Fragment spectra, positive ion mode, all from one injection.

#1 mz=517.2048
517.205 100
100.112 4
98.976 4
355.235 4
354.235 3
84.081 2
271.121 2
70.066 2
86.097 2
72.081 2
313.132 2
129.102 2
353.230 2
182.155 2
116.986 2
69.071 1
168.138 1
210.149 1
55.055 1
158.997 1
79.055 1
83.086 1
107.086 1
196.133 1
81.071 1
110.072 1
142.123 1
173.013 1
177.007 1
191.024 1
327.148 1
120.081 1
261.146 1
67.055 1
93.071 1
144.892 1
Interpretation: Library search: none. No confident formula. Small ions: 168.138 C10H18NO+, 142.123 C8H16NO+, 129.102 C6H13N2O+, 120.081 C8H10N+, 110.072 C5H8N3+, 107.086 C8H11+, 100.112 C6H14N+, 93.071 C7H9+, 86.097 C5H12N+, 84.081 C5H10N+, 83.086 C6H11+, 79.055 C6H7+, 70.066 C4H8N+, 67.055 C5H7+. Commonly read as 120.081 (phenylalanine immonium), 110.072 (histidine immonium), 86.097 (leucine or isoleucine immonium), though other structures fit. Energy setting: 27.5.

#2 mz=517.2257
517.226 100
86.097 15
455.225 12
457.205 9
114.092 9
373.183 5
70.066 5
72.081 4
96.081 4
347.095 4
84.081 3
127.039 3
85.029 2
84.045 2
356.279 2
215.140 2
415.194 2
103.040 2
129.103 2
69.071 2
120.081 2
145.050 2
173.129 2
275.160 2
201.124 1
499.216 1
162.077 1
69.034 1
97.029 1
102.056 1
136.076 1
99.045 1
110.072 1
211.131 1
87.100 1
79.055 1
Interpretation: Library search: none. Ranked ion formulas (unconfirmed): C31H34ClN2O3+ 0.25; C19H37N2O14+ 0.21. Mass differences fit C2H4O2 to 457.205. Small ions: 173.129 C8H17N2O2+, 162.077 C6H12NO4+, 145.050 C6H9O4+, 136.076 C8H10NO+, 129.103 C6H13N2O+, 127.039 C6H7O3+, 120.081 C8H10N+, 114.092 C6H12NO+, 110.072 C5H8N3+, 103.040 C4H7O3+, 102.056 C4H8NO2+, 99.045 C5H7O2+, 97.029 C5H5O2+, 96.081 C6H10N+, 86.097 C5H12N+, 85.029 C4H5O2+, 84.081 C5H10N+, 84.045 C4H6NO+. Commonly read as 86.097 (leucine or isoleucine immonium), 84.081 (lysine or pipecolate immonium), though other structures fit. Energy setting: 27.5.

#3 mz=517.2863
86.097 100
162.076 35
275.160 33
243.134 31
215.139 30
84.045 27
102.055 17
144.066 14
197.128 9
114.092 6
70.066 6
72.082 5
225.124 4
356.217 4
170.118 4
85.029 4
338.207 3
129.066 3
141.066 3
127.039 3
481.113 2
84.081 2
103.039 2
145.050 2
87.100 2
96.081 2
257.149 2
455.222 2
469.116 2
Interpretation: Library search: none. No confident formula. Small ions: 144.066 C6H10NO3+, 114.092 C6H12NO+, 102.055 C4H8NO2+, 86.097 C5H12N+, 84.045 C4H6NO+. Commonly read as 86.097 (leucine or isoleucine immonium), 84.045 (glutamate or glutamine fragment), though other structures fit. Energy setting: 27.5.

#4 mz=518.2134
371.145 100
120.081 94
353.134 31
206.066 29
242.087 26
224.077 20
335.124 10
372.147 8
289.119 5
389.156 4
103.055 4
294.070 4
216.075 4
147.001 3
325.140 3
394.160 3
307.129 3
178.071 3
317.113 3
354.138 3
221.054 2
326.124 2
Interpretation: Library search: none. Ranked ion formulas (unconfirmed): C25H32N3O9+ 0.45. Small ions: 120.081 C8H10N+. Commonly read as 120.081 (phenylalanine immonium), though other structures fit. Energy setting: 27.5.

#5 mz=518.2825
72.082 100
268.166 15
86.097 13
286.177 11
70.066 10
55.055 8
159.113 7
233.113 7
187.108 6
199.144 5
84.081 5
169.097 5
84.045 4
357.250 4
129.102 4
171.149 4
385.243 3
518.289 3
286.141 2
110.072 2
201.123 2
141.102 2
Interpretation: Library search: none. No confident formula. Small ions: 159.113 C7H15N2O2+, 86.097 C5H12N+. Energy setting: 27.5.

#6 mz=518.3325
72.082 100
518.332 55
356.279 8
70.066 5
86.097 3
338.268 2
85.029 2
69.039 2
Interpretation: Tentative composition C26H48NO9+. Estimated probability 0.54. Energy setting: 27.5.
Annotated peaks: 70.066 C4H8N+ | 72.082 C4H10N+ | 356.279 C20H38NO4+ | 518.332 precursor

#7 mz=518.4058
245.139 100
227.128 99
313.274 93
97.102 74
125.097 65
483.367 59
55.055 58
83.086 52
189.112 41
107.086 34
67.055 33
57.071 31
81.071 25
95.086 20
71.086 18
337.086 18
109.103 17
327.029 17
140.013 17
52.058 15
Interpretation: Tentative composition C28H56NO7+. Energy setting: 27.5.
Annotated peaks: 55.055 C4H7+ | 57.071 C4H9+ | 67.055 C5H7+ | 71.086 C5H11+ | 81.071 C6H9+ | 83.086 C6H11+ | 95.086 C7H11+ | 97.102 C7H13+ | 107.086 C8H11+ | 125.097 C8H13O+ | 189.112 C9H17O4+ | 227.128 C12H19O4+ | 245.139 C12H21O5+ | 313.274 C19H37O3+

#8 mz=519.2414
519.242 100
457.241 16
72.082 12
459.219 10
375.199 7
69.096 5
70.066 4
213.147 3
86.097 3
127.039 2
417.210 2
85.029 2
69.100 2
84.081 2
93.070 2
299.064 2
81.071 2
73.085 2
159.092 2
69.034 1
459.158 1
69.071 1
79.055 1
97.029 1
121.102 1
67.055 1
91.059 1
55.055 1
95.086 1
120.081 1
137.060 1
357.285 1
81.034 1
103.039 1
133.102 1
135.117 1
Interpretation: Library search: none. No confident formula. Small ions: 159.092 C10H11N2+, 135.117 C10H15+, 133.102 C10H13+, 127.039 C6H7O3+, 121.102 C9H13+, 120.081 C8H10N+, 103.039 C4H7O3+, 97.029 C5H5O2+, 95.086 C7H11+, 93.070 C7H9+, 86.097 C5H12N+, 84.081 C5H10N+, 81.034 C5H5O+. Commonly read as 86.097 (leucine or isoleucine immonium), though other structures fit. Energy setting: 27.5.

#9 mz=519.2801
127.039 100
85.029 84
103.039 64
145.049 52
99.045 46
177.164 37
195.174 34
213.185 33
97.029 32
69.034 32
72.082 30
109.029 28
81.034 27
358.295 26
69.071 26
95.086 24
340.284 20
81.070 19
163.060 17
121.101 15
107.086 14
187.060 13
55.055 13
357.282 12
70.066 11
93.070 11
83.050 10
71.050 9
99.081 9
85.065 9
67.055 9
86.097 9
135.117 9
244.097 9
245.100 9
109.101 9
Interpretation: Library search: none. No confident formula. Mass differences fit C12H20O10 to 195.174. Small ions: 135.117 C10H15+, 127.039 C6H7O3+, 121.101 C9H13+, 109.101 C8H13+, 109.029 C6H5O2+, 107.086 C8H11+, 103.039 C4H7O3+, 99.081 C6H11O+, 99.045 C5H7O2+, 97.029 C5H5O2+, 95.086 C7H11+, 93.070 C7H9+, 86.097 C5H12N+, 85.065 C5H9O+, 85.029 C4H5O2+, 81.070 C6H9+, 81.034 C5H5O+. Energy setting: 27.5.

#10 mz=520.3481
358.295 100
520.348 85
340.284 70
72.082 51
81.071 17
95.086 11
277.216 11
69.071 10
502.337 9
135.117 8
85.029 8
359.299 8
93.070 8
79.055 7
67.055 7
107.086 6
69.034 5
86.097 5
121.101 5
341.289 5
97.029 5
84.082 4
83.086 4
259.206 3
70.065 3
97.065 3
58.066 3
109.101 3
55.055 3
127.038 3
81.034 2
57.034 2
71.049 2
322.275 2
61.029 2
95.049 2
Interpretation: Likely formula C26H49NO9 ([M+H]+, ion C26H50NO9+). Estimated probability 0.75. Energy setting: 27.5.
Annotated peaks: 67.055 C5H7+ | 69.034 C4H5O+ | 69.071 C5H9+ | 72.082 C4H10N+ | 79.055 C6H7+ | 81.071 C6H9+ | 84.082 C5H10N+ | 85.029 C4H5O2+ | 86.097 C5H12N+ | 93.070 C7H9+ | 95.086 C7H11+ | 97.029 C5H5O2+ | 107.086 C8H11+ | 121.101 C9H13+ | 135.117 C10H15+ | 277.216 C18H29O2+ | 340.284 C20H38NO3+ | 358.295 C20H40NO4+ | 502.337 C26H48NO8+ (loss of H2O) | 520.348 precursor

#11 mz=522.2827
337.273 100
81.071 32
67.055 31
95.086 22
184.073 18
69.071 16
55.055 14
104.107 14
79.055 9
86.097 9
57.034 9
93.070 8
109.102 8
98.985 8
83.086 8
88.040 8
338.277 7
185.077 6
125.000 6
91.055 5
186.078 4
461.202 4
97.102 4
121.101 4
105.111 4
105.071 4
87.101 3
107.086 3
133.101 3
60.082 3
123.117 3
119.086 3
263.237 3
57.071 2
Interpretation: Likely the lipid LPS 18:2 (C24H44NO9P, [M+H]+). Estimated probability 0.83. Energy setting: 27.5.
Annotated peaks: 55.055 C4H7+ | 57.034 C3H5O+ | 67.055 C5H7+ | 69.071 C5H9+ | 79.055 C6H7+ | 81.071 C6H9+ | 83.086 C6H11+ | 86.097 C5H12N+ | 88.040 C3H6NO2+ | 91.055 C7H7+ | 93.070 C7H9+ | 95.086 C7H11+ | 98.985 H4O4P+ | 104.107 C5H14NO+ | 109.102 C8H13+ | 125.000 C2H6O4P+ | 184.073 C5H15NO4P+ | 337.273 C21H37O3+

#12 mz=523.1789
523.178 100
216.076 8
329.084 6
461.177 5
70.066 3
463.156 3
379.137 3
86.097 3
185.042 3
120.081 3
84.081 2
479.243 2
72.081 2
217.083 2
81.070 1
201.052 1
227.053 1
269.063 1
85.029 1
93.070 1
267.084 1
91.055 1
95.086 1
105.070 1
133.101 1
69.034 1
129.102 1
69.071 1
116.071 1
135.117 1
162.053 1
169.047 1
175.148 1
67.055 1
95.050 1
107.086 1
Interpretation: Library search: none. Ranked ion formulas (unconfirmed): C21H27N6O10+ 0.09. Small ions: 135.117 C10H15+, 133.101 C10H13+, 129.102 C6H13N2O+, 120.081 C8H10N+, 116.071 C5H10NO2+, 107.086 C8H11+, 105.070 C8H9+, 95.086 C7H11+, 95.050 C6H7O+, 93.070 C7H9+, 91.055 C7H7+, 85.029 C4H5O2+, 84.081 C5H10N+, 81.070 C6H9+, 72.081 C4H10N+. Commonly read as 120.081 (phenylalanine immonium), 84.081 (lysine or pipecolate immonium), though other structures fit. Energy setting: 27.5.

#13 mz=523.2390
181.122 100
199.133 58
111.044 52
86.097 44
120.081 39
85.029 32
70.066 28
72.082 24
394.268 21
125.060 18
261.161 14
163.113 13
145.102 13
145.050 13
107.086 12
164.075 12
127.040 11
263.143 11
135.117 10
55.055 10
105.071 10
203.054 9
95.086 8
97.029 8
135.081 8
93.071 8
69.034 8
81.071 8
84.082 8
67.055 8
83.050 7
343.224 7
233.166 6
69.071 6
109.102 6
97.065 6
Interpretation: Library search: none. No confident formula. Mass differences fit C12H20O10 to 199.133. Small ions: 163.113 C11H15O+, 145.102 C11H13+, 145.050 C6H9O4+, 135.117 C10H15+, 135.081 C9H11O+, 127.040 C6H7O3+, 125.060 C7H9O2+, 120.081 C8H10N+, 111.044 C6H7O2+, 109.102 C8H13+, 107.086 C8H11+, 105.071 C8H9+, 97.065 C6H9O+, 95.086 C7H11+, 93.071 C7H9+, 86.097 C5H12N+, 85.029 C4H5O2+, 83.050 C5H7O+. Commonly read as 120.081 (phenylalanine immonium), 86.097 (leucine or isoleucine immonium), though other structures fit. Energy setting: 27.5.

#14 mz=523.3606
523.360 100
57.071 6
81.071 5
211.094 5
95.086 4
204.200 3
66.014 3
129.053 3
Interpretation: Tentative composition C28H52NaO7+. Estimated probability 0.74. Energy setting: 27.5.
Annotated peaks: 57.071 C4H9+ | 81.071 C6H9+ | 95.086 C7H11+ | 129.053 C4H10NaO3+ | 211.094 C9H16NaO4+ | 523.360 precursor

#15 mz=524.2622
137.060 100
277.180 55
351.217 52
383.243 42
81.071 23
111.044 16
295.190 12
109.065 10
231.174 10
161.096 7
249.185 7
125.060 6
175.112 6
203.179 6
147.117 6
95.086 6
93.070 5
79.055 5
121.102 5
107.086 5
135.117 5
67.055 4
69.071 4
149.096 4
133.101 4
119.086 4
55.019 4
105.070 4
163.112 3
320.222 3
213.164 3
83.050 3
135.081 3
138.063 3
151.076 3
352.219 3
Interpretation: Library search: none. Ranked ion formulas (unconfirmed): C23H43NO10P+ 0.46; C28H39NNaO7+ 0.13. Mass differences fit C2H8NO4P to 383.243. Small ions: 147.117 C11H15+, 125.060 C7H9O2+, 111.044 C6H7O2+, 109.065 C7H9O+, 95.086 C7H11+, 93.070 C7H9+, 81.071 C6H9+. Energy setting: 27.5.

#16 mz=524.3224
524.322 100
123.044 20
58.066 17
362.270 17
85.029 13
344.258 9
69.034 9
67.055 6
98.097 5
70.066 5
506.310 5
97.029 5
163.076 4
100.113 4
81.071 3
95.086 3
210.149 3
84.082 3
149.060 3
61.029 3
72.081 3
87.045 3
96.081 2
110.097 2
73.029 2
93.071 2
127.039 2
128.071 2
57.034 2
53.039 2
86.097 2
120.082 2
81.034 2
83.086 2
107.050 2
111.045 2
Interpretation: Tentative composition C28H46NO8+. Estimated probability 0.84. Energy setting: 27.5.
Annotated peaks: 53.039 C4H5+ | 57.034 C3H5O+ | 58.066 C3H8N+ | 61.029 C2H5O2+ | 67.055 C5H7+ | 69.034 C4H5O+ | 70.066 C4H8N+ | 72.081 C4H10N+ | 73.029 C3H5O2+ | 81.034 C5H5O+ | 81.071 C6H9+ | 83.086 C6H11+ | 84.082 C5H10N+ | 85.029 C4H5O2+ | 86.097 C5H12N+ | 87.045 C4H7O2+ | 93.071 C7H9+ | 95.086 C7H11+ | 96.081 C6H10N+ | 97.029 C5H5O2+ | 98.097 C6H12N+ | 100.113 C6H14N+ | 107.050 C7H7O+ | 110.097 C7H12N+ | 111.045 C6H7O2+ | 123.044 C7H7O2+ | 127.039 C6H7O3+ | 128.071 C6H10NO2+ | 149.060 C9H9O2+ | 163.076 C10H11O2+ | 210.149 C12H20NO2+ | 344.258 C22H34NO2+ | 362.270 C22H36NO3+ | 524.322 precursor
